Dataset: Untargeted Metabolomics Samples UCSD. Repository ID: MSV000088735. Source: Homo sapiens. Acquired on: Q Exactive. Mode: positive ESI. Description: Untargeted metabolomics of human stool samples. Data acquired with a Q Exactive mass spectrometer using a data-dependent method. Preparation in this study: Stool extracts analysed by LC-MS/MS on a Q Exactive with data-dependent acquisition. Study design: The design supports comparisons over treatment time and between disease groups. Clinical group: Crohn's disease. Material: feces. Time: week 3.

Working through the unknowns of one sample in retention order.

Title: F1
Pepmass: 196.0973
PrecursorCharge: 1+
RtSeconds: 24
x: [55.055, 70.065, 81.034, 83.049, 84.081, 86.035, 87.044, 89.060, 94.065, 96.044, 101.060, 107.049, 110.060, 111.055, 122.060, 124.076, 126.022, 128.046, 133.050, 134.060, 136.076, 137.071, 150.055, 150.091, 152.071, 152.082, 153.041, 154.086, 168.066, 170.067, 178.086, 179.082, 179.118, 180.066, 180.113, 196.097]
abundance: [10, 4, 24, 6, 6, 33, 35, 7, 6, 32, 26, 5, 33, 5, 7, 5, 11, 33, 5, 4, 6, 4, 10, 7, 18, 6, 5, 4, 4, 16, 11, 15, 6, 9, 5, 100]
ann: ["C4H7+", "C4H8N+", "C5H5O+", "C5H7O+", "C5H10N+", null, "C4H7O2+", "C4H9O2+", "C6H8N+", "C5H6NO+", "C5H9O2+ loss of C5H5NO", "C7H7O+ loss of C3H7NO2", "C6H8NO+ loss of C4H6O2", null, "C7H8NO+ loss of C3H6O2", "C7H10NO+ loss of C3H4O2", null, null, null, "C8H8NO+ loss of C2H6O2", "C8H10NO+ loss of C2H4O2", null, "C8H8NO2+ loss of C2H6O", "C9H12NO+ loss of CH2O2", "C8H10NO2+ loss of C2H4O", null, null, "C8H12NO2+ loss of C2H2O", "C8H10NO3+ loss of C2H4", null, "C10H12NO2+ loss of H2O", null, null, "C9H10NO3+ loss of CH4", null, "precursor"]
Assignment: Ion C10H14NO3+, likely [M+H]+ of C10H13NO3; structure open. Confidence 0.82.

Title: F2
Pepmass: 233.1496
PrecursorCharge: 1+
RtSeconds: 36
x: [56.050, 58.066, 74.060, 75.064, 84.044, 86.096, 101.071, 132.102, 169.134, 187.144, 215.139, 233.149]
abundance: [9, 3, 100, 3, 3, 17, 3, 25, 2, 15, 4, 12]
ann: ["C3H6N+", null, "C3H8NO+", null, null, "C5H12N+", null, "C6H14NO2+", null, "C9H19N2O2+ loss of CH2O2", "C10H19N2O3+ loss of H2O", "precursor"]
Assignment: Ion C10H21N2O4+, likely [M+H]+ of C10H20N2O4; structure open. Class: Carboxylic acids and derivatives. Confidence 0.99.
Possible structures for C10H20N2O4 [M+H]+ (probability): Threonylleucine, CC(C)CC(NC(=O)C(N)C(C)O)C(=O)O, p=0.30; Thr-Ile, CCC(C)C(NC(=O)C(N)C(C)O)C(=O)O, p=0.10; not listed, p=0.60

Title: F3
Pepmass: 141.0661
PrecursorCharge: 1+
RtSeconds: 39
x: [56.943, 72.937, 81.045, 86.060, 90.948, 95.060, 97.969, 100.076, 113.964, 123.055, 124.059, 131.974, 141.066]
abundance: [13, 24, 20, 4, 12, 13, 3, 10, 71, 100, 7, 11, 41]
ann: [null, null, "C4H5N2+ loss of C2H4O2", "C4H8NO+ loss of C2HNO", null, "C5H7N2+ loss of CH2O2", null, null, null, "C6H7N2O+ loss of H2O", null, null, "precursor"]
Assignment: Ion formula probably C6H9N2O2+. Confidence 0.59.
Possible structures for C6H8N2O2 [M+H]+ (probability): imidazole propionate, O=C(O)CCc1c[nH]cn1, p=0.33; not listed, p=0.67

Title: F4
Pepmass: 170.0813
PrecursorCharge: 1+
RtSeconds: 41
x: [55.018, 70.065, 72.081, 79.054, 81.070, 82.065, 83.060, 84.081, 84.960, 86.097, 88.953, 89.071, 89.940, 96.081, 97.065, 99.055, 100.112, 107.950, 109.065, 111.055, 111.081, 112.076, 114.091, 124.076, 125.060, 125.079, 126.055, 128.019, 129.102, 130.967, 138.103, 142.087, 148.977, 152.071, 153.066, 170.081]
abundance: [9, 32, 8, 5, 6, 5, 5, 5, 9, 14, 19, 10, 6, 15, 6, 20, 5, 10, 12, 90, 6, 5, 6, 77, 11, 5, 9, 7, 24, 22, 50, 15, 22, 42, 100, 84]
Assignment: The ion is C8H12NO3+. Some main peaks are unassigned, so the spectrum may be mixed.

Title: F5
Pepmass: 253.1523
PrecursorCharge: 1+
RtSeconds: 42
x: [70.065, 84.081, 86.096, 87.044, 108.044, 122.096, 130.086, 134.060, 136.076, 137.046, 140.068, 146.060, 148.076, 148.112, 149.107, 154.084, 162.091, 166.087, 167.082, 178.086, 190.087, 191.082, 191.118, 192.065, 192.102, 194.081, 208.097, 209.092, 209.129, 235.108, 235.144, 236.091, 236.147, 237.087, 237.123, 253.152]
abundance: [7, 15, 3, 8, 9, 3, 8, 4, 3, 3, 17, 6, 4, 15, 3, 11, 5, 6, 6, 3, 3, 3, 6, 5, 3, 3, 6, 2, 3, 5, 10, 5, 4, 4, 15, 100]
ann: ["C4H8N+", "C5H10N+", "C5H12N+", "C4H7O2+", "C6H6NO+", "C8H12N+", "C6H12NO2+", "C8H8NO+", "C8H10NO+", null, "C5H11NNaO2+", null, "C9H10NO+", "C10H14N+", "C9H13N2+", "C6H13NNaO2+ loss of C5H9NO", "C10H12NO+ loss of CH10NNaO2", "C9H12NO2+ loss of C2H10NNaO", null, null, null, null, null, null, null, null, null, null, null, null, null, null, null, null, null, "precursor"]
Assignment: Ion C11H22N2NaO3+, likely [M+Na]+ of C11H22N2O3; structure open. Class: Carboxylic acids and derivatives. Confidence 0.88.

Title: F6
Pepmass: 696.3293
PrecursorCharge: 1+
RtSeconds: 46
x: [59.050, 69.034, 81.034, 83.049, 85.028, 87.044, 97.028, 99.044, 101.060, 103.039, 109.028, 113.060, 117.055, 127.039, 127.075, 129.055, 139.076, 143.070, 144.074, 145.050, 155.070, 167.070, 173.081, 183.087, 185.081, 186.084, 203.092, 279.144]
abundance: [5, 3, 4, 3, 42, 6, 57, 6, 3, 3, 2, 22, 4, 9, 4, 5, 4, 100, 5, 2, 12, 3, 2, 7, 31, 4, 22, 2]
ann: ["C3H7O+", null, "C5H5O+", null, "C4H5O2+", "C4H7O2+", "C5H5O2+", "C5H7O2+", null, null, null, "C6H9O2+", "C5H9O3+", "C6H7O3+", null, "C6H9O3+", null, "C7H11O3+", null, null, "C8H11O3+", null, null, "C6H15O6+", "C9H13O4+", null, "C9H15O5+", null]
Assignment: Ion C27H54NO19+, likely [M+NH4]+ of C27H50O19; structure open. Confidence 0.81.

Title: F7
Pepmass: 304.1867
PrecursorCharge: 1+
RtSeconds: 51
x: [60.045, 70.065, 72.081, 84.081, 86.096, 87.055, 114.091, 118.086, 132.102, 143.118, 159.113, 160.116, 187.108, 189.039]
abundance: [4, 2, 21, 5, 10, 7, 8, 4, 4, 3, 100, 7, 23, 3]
ann: ["C2H6NO+", null, "C4H10N+", "C5H10N+", "C5H12N+", "C3H7N2O+", "C6H12NO+", null, null, null, "C7H15N2O2+", null, "C8H15N2O3+", null]
Assignment: Tentatively Ser-Val-Val, CC(C)C(NC(=O)C(NC(=O)C(N)CO)C(C)C)C(=O)O or a related isomer (C13H25N3O5, [M+H]+). Confidence 0.65.
Possible structures for C13H25N3O5 [M+H]+ (probability): Ser-Val-Val, CC(C)C(NC(=O)C(NC(=O)C(N)CO)C(C)C)C(=O)O, p=0.65; not listed, p=0.35

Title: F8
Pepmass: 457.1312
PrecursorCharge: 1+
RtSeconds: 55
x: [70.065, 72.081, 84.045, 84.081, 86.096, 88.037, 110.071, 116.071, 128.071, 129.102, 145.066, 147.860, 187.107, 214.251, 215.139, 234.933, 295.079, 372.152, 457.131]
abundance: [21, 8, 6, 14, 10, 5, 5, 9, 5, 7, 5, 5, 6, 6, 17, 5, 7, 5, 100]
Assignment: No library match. Tentative formulas, best first: C16H21N6O10+, score 0.33. Neutral losses: C6H10O5 to 295.079. By mass alone: 129.102 C6H13N2O+, 128.071 C6H10NO2+, 116.071 C5H10NO2+, 110.071 C5H8N3+, 86.096 C5H12N+, 84.081 C5H10N+, 84.045 C4H6NO+, 72.081 C4H10N+, 70.065 C4H8N+. Often a marker: 110.071 (histidine immonium), 86.096 (leucine or isoleucine immonium), 84.081 (lysine or pipecolate immonium); isomers are possible.

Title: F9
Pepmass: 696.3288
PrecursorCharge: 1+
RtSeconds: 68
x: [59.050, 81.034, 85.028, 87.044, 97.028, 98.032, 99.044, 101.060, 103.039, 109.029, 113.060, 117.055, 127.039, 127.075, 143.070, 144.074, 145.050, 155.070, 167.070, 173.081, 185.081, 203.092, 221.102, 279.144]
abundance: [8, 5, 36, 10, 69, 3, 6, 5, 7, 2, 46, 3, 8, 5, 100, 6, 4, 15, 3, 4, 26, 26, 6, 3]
ann: ["C3H7O+", "C5H5O+", "C4H5O2+", "C4H7O2+", "C5H5O2+", null, "C5H7O2+", "C5H9O2+", "C4H7O3+", null, "C6H9O2+", null, "C6H7O3+", "C7H11O2+", "C7H11O3+", null, "C6H9O4+", "C8H11O3+", null, "C8H13O4+", "C9H13O4+", "C9H15O5+", "C9H17O6+", null]
Assignment: Ion C27H54NO19+, likely [M+NH4]+ of C27H50O19; structure open. Confidence 0.81.

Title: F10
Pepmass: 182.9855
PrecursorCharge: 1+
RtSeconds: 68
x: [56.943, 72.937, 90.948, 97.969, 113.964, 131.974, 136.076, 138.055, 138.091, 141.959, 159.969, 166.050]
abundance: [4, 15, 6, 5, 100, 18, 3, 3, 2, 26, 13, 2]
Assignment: Reads as inorganic or metal-containing ion. Confidence 0.80.

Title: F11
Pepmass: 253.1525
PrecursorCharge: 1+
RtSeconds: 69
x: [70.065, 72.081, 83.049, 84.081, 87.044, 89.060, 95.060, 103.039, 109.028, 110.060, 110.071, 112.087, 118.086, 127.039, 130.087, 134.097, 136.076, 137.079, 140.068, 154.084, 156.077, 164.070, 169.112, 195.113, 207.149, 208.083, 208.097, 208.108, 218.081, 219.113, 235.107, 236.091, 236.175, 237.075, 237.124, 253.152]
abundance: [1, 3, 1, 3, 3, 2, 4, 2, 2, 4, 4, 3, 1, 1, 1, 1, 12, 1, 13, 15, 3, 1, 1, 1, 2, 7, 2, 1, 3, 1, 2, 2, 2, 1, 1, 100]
ann: ["C4H8N+", "C4H10N+", "C5H7O+", "C5H10N+", "C4H7O2+", null, "C5H7N2+", "C4H7O3+", "C6H5O2+", "C6H8NO+", null, null, "C5H12NO2+", "C6H7O3+", "C6H12NO2+", "C9H12N+", "C8H10NO+", null, "C5H11NNaO2+", "C6H13NNaO2+ loss of C5H9NO", null, null, null, null, null, null, null, null, null, null, null, null, null, null, null, "precursor"]
Assignment: Ion C11H22N2NaO3+, likely [M+Na]+ of C11H22N2O3; structure open. Class: Carboxylic acids and derivatives. This scan alone may not settle the call. Confidence 0.93.
Possible structures for C11H22N2O3 [M+Na]+ (probability): Leucylvaline, CC(C)CC(N)C(=O)NC(C(=O)O)C(C)C, p=0.06; Valylleucine, CC(C)CC(NC(=O)C(N)C(C)C)C(=O)O, p=0.06; ValylIsoleucine, CCC(C)C(NC(=O)C(N)C(C)C)C(=O)O, p=0.05; not listed, p=0.83

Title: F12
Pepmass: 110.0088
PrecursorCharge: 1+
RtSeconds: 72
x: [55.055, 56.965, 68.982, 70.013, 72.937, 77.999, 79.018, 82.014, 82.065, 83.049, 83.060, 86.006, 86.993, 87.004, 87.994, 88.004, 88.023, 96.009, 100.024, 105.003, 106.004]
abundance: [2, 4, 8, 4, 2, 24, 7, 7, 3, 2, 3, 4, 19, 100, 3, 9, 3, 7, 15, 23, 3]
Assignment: Probably not a sample metabolite as such: magnesium adduct ion, MgC3H4NO2+. Confidence 0.94.

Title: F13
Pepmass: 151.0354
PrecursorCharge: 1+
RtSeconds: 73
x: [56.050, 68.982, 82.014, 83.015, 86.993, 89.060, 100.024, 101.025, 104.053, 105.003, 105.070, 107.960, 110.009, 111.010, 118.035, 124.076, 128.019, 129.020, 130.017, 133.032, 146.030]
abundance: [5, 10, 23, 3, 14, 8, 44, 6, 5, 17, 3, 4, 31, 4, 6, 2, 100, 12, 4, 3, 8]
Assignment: Probably not a sample metabolite as such: magnesium adduct ion, MgC5H7N2O2+. Confidence 0.79.

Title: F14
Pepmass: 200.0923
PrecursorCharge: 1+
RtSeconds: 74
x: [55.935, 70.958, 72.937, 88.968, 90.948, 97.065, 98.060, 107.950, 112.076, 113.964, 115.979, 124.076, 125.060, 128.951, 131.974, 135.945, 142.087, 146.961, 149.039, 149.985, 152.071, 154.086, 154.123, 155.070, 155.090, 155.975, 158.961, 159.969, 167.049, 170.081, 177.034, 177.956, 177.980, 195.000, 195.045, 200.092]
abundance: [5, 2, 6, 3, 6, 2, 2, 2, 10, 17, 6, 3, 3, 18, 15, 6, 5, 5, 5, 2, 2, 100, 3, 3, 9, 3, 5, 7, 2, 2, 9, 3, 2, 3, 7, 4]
ann: [null, null, null, null, null, null, null, null, "C6H10NO+ loss of C3H4O3", null, null, null, null, null, null, null, "C7H12NO2+ loss of C2H2O2", null, null, null, null, "C8H12NO2+ loss of CH2O2", null, null, null, null, null, null, null, null, null, null, null, null, null, "precursor"]
Assignment: Ion formula probably C9H14NO4+. Confidence 0.88.

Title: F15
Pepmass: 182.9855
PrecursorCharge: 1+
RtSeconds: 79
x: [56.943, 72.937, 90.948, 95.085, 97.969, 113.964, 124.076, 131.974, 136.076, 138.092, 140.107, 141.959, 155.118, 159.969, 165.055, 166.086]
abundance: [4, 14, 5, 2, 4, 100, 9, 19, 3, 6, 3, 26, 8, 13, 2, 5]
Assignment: Reads as inorganic or metal-containing ion. Confidence 0.80.
